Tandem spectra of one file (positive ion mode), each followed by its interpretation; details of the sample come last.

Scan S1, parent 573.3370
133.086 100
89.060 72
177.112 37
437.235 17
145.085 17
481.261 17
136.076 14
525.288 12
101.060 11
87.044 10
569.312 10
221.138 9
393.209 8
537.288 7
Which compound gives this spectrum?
Fragments with one fitting formula: 89.060 C4H9O2+, 87.044 C4H7O2+. Commonly read as 89.060 (polyethylene glycol unit), though other structures fit. Retention time: 247 s.

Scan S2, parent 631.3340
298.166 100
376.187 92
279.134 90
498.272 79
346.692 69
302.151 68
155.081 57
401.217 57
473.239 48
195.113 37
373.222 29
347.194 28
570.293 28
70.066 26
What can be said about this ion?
Fragments with one fitting formula: 70.066 C4H8N+. Commonly read as 70.066 (proline immonium), though other structures fit. Retention time: 235 s.

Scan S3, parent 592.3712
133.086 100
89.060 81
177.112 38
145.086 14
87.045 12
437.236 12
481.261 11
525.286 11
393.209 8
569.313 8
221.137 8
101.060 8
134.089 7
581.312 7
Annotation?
Fragments with one fitting formula: 89.060 C4H9O2+, 87.045 C4H7O2+. Commonly read as 89.060 (polyethylene glycol unit), though other structures fit. Retention time: 250 s.

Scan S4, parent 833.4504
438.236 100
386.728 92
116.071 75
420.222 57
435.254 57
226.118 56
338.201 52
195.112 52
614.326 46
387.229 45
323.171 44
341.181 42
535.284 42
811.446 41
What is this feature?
Fragments with one fitting formula: 116.071 C5H10NO2+. Retention time: 243 s.

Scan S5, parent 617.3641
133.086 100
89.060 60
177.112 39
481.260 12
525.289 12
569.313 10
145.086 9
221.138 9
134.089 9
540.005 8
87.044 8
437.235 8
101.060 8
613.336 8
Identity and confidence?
Fragments with one fitting formula: 89.060 C4H9O2+, 87.044 C4H7O2+. Commonly read as 89.060 (polyethylene glycol unit), though other structures fit. Retention time: 252 s.

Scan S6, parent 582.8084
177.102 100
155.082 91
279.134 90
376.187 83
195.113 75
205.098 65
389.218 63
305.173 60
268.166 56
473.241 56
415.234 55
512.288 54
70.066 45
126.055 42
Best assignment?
Fragments with one fitting formula: 70.066 C4H8N+. Commonly read as 70.066 (proline immonium), though other structures fit. Retention time: 233 s.

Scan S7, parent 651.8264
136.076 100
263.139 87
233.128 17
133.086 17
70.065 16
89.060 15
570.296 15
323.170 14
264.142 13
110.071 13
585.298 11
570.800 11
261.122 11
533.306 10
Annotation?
Fragments with one fitting formula: 89.060 C4H9O2+, 70.065 C4H8N+. Commonly read as 89.060 (polyethylene glycol unit), 70.065 (proline immonium), though other structures fit. Retention time: 249 s.

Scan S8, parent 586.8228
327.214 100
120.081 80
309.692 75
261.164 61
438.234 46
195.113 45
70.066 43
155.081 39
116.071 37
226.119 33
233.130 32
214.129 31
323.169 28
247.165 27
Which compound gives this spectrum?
Fragments with one fitting formula: 120.081 C8H10N+, 116.071 C5H10NO2+, 70.066 C4H8N+. Commonly read as 120.081 (phenylalanine immonium), 70.066 (proline immonium), though other structures fit. Retention time: 241 s.

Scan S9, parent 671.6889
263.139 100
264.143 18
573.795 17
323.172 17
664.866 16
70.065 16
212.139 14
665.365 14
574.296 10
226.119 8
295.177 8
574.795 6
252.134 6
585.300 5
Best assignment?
Fragments with one fitting formula: 70.065 C4H8N+. Commonly read as 70.065 (proline immonium), though other structures fit. Retention time: 238 s.

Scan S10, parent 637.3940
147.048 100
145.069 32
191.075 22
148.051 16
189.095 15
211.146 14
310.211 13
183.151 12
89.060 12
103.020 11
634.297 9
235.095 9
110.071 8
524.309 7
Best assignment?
The ion is C31H53N6O8+. A better scan would help confirm this. Retention time: 228 s.

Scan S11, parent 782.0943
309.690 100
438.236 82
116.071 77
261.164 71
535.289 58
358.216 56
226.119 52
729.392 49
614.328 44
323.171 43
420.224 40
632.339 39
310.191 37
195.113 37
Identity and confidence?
Fragments with one fitting formula: 116.071 C5H10NO2+. Retention time: 240 s.

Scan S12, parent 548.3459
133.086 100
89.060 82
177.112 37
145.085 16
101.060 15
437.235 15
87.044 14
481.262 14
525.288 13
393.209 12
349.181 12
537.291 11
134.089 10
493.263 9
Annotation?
Fragments with one fitting formula: 89.060 C4H9O2+, 87.044 C4H7O2+. Commonly read as 89.060 (polyethylene glycol unit), though other structures fit. Retention time: 245 s.

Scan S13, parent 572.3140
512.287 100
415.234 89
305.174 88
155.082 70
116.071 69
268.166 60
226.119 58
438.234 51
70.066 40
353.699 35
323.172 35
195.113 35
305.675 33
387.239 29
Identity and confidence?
Fragments with one fitting formula: 116.071 C5H10NO2+, 70.066 C4H8N+. Commonly read as 70.066 (proline immonium), though other structures fit. Retention time: 234 s.

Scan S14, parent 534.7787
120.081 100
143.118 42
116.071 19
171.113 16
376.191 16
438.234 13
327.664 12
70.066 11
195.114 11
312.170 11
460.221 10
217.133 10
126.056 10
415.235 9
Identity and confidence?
Fragments with one fitting formula: 126.056 C6H8NO2+, 120.081 C8H10N+, 116.071 C5H10NO2+, 70.066 C4H8N+. Commonly read as 120.081 (phenylalanine immonium), though other structures fit. Retention time: 229 s.

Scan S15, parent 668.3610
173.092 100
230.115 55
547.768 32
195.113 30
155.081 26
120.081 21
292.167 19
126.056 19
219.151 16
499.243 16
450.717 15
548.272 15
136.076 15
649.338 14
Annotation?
Fragments with one fitting formula: 126.056 C6H8NO2+, 120.081 C8H10N+. Commonly read as 120.081 (phenylalanine immonium), though other structures fit. Retention time: 223 s.

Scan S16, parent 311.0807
156.077 100 C6H10N3O2+
156.011 44 C6H6NO2S+
108.045 37 C6H6NO+
311.080 21 C12H15N4O4S+ (precursor)
92.050 17 C6H6N+
245.103 14 C12H13N4O2+ (H2O2S lost)
154.061 11 C6H8N3O2+
218.023 11 C6H8N3O4S+ (C6H7N lost)
173.058 10
155.069 8
157.079 7
230.080 5
127.051 4 C5H7N2O2+
141.053 4
Identity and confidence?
Likely Sulfadimethoxine, COc1cc(NS(=O)(=O)c2ccc(N)cc2)nc(OC)n1 (C12H14N4O4S, [M+H]+). Likely class: Benzene and substituted derivatives. Retention time: 245 s.
Chance of each structure for C12H14N4O4S [M+H]+: Sulfadimethoxine, COc1cc(NS(=O)(=O)c2ccc(N)cc2)nc(OC)n1, p=79%; sulphamoprine, COc1cc(OC)nc(NS(=O)(=O)c2ccc(N)cc2)n1, p=9%; Sulfadoxine, COc1ncnc(NS(=O)(=O)c2ccc(N)cc2)c1OC, p=5%; something else, p=7%

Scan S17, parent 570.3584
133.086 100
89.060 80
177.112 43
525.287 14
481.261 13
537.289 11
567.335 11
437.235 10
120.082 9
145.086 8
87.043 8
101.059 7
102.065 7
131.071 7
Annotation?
Fragments with one fitting formula: 131.071 C6H11O3+, 120.082 C8H10N+, 89.060 C4H9O2+, 87.043 C4H7O2+. Commonly read as 89.060 (polyethylene glycol unit), though other structures fit. Retention time: 248 s.

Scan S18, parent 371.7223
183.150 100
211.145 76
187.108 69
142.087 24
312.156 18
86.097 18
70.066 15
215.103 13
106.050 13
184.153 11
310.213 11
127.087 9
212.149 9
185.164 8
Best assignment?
Fragments with one fitting formula: 106.050 C3H8NO3+, 86.097 C5H12N+, 70.066 C4H8N+. Commonly read as 86.097 (leucine or isoleucine immonium), though other structures fit. Retention time: 227 s.

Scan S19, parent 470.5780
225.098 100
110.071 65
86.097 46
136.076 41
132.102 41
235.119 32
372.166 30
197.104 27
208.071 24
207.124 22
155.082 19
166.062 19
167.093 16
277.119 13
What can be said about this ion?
Fragments with one fitting formula: 86.097 C5H12N+. Commonly read as 86.097 (leucine or isoleucine immonium), though other structures fit. Retention time: 250 s.

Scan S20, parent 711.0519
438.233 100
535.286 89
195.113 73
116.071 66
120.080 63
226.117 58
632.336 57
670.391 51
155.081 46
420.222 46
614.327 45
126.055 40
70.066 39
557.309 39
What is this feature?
Fragments with one fitting formula: 116.071 C5H10NO2+, 70.066 C4H8N+. Commonly read as 70.066 (proline immonium), though other structures fit. Retention time: 250 s.

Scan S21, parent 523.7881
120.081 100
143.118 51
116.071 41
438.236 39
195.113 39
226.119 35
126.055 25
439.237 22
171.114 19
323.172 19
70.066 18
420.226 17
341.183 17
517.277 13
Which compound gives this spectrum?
Fragments with one fitting formula: 120.081 C8H10N+, 116.071 C5H10NO2+, 70.066 C4H8N+. Commonly read as 120.081 (phenylalanine immonium), 70.066 (proline immonium), though other structures fit. Retention time: 228 s.

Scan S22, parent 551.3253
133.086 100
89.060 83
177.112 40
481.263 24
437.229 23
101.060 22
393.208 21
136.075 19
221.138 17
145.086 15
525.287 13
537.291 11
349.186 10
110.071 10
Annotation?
Fragments with one fitting formula: 89.060 C4H9O2+. Commonly read as 89.060 (polyethylene glycol unit), though other structures fit. Retention time: 246 s.

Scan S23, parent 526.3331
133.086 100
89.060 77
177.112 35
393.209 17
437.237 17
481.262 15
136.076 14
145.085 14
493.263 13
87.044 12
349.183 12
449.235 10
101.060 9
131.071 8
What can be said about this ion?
Fragments with one fitting formula: 89.060 C4H9O2+, 87.044 C4H7O2+. Commonly read as 89.060 (polyethylene glycol unit), though other structures fit. Retention time: 241 s.

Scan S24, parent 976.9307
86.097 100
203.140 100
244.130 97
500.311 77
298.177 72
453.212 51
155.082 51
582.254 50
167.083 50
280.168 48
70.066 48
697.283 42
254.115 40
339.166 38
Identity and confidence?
Best ion formula, uncertain: C62H122NO6+. Retention time: 226 s.

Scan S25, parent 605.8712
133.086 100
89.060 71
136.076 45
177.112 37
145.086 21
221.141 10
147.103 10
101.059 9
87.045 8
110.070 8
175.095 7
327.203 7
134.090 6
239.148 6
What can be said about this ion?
Fragments with one fitting formula: 147.103 C7H15O3+, 89.060 C4H9O2+, 87.045 C4H7O2+. Commonly read as 89.060 (polyethylene glycol unit), though other structures fit. Retention time: 252 s.

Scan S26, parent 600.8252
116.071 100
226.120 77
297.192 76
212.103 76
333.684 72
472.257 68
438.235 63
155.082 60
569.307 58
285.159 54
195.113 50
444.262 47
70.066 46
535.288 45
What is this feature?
Fragments with one fitting formula: 116.071 C5H10NO2+, 70.066 C4H8N+. Commonly read as 70.066 (proline immonium), though other structures fit. Retention time: 230 s.

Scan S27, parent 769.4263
585.304 100
586.308 34
323.172 33
263.140 13 C14H19N2O3+
226.119 10 C10H16N3O3+
507.294 8
769.424 8 C38H57N8O9+ (precursor)
324.175 7
587.310 6
295.177 5
305.162 5
488.253 4
166.087 4
101.071 4
Identity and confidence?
Likely formula C38H56N8O9 ([M+H]+, ion C38H57N8O9+). Retention time: 224 s.
Chance of each structure for C38H56N8O9 [M+H]+: CCC(C)C(N)C(=O)NC(C)C(=O)N1CCCC1C(=O)N1CCCC1C(=O)NC(CCC(N)=O)C(=O)N1CCCC1C(=O)NC(Cc1ccccc1)C(=O)O (in silico), p=14%; something else, p=86%

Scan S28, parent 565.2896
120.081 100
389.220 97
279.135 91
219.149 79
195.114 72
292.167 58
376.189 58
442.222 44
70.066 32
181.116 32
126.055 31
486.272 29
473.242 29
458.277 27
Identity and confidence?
Fragments with one fitting formula: 120.081 C8H10N+, 70.066 C4H8N+. Commonly read as 120.081 (phenylalanine immonium), 70.066 (proline immonium), though other structures fit. Retention time: 225 s.

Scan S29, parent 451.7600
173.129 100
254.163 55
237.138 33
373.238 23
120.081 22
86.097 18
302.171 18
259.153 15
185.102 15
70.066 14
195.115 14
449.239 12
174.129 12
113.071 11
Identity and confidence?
Fragments with one fitting formula: 174.129 C12H16N+, 120.081 C8H10N+, 113.071 C5H9N2O+, 86.097 C5H12N+, 70.066 C4H8N+. Commonly read as 120.081 (phenylalanine immonium), 86.097 (leucine or isoleucine immonium), though other structures fit. Retention time: 226 s.

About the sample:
Organism or sample type: Homo sapiens
Mass spectrometer: maXis
Study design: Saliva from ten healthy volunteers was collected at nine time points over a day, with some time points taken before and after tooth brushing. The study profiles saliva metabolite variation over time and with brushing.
Time: time point 9
Material: saliva
Extract: methanol
Dataset: SEED - Saliva Metabolomics
Tags: SEED, Saliva
